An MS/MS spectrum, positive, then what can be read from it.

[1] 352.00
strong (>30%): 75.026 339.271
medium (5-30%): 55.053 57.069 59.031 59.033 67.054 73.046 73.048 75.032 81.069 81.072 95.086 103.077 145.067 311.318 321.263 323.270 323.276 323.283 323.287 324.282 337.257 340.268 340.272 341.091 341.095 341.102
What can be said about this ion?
Low-mass fragments fit 95.086 C7H11+. No confident formula. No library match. Elutes at 17.2 min.

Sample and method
Run details: method: in-house method, reversed-phase LC-HRMS; run type: blank
Keywords: Network
